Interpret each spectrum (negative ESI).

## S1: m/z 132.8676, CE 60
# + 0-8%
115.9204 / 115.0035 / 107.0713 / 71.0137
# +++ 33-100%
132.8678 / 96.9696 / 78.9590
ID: No formula scored well. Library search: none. Retention time: 14.2 min.

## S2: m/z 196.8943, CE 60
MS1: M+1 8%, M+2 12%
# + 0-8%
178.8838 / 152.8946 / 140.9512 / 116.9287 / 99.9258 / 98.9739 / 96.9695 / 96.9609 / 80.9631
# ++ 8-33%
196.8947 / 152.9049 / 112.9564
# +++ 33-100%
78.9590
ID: Likely inorganic or metal-containing ion. (p = 0.80). Retention time: 14.2 min.

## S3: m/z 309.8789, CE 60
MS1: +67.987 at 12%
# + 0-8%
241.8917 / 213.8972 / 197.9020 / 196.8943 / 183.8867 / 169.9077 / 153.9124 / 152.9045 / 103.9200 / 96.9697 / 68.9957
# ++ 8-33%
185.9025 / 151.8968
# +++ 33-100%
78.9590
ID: Likely inorganic or metal-containing ion. (p = 0.80). Retention time: 14.3 min.

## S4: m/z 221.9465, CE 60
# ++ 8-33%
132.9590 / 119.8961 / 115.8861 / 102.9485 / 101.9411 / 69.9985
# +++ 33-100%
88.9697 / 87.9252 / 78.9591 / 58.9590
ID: Likely inorganic or metal-containing ion. (p = 0.80). Retention time: 14.2 min.

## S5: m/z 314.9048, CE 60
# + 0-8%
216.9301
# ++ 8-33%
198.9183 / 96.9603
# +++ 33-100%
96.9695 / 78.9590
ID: Likely inorganic or metal-containing ion. (p = 0.80). Retention time: 14.2 min.

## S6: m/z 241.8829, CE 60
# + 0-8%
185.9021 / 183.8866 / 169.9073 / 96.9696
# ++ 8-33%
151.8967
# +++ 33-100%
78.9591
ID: Likely inorganic or metal-containing ion. (p = 0.80) The spectrum may be mixed. Retention time: 14.2 min.

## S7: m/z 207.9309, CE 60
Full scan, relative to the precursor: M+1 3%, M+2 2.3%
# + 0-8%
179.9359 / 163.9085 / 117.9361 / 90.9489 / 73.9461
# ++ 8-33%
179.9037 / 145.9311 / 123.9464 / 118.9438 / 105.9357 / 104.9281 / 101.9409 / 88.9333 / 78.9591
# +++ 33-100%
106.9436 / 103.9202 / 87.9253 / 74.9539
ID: Likely inorganic or metal-containing ion. (p = 0.80). Retention time: 14.3 min.

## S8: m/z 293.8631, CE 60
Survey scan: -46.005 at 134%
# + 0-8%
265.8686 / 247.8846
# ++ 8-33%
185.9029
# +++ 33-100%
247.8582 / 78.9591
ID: Likely inorganic or metal-containing ion. (p = 0.80). Retention time: 14.3 min.

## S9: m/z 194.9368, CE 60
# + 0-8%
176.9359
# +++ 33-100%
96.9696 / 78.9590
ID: Likely inorganic or metal-containing ion. (p = 0.80) The spectrum may be mixed. Retention time: 14.2 min.

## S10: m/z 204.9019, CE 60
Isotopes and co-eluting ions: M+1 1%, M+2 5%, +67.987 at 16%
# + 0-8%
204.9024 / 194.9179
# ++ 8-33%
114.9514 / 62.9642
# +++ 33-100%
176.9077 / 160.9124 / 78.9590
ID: Likely inorganic or metal-containing ion. (p = 0.80). Retention time: 14.2 min.

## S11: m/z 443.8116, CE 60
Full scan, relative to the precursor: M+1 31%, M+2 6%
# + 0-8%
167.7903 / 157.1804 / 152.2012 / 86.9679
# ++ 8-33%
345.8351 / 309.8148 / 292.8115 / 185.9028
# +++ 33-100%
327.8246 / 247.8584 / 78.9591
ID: Likely inorganic or metal-containing ion. (p = 0.80). Retention time: 14.2 min.

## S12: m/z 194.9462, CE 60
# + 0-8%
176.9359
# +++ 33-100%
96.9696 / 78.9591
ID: Likely inorganic or metal-containing ion. (p = 0.80). Retention time: 14.3 min.

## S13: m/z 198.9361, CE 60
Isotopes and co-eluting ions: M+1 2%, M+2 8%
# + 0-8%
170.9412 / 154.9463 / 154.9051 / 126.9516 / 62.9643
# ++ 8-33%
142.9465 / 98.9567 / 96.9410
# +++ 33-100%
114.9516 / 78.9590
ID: Likely inorganic or metal-containing ion. (p = 0.80). Retention time: 14.2 min.

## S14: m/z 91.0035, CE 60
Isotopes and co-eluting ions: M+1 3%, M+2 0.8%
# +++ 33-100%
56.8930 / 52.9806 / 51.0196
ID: Ion formula probably C2H3O4-. Some main peaks are unassigned, so the spectrum may be mixed. Retention time: 14.2 min.

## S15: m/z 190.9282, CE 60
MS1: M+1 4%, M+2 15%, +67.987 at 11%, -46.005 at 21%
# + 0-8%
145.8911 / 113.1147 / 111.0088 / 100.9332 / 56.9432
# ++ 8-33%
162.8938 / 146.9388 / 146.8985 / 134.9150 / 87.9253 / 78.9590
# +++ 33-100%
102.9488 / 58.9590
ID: Likely inorganic or metal-containing ion. (p = 0.80). Retention time: 14.3 min.

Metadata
Instrument: Thermo Q Exactive Orbitrap
Method: negative mode
Material: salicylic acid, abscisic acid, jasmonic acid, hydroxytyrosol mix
Run type: standard
Run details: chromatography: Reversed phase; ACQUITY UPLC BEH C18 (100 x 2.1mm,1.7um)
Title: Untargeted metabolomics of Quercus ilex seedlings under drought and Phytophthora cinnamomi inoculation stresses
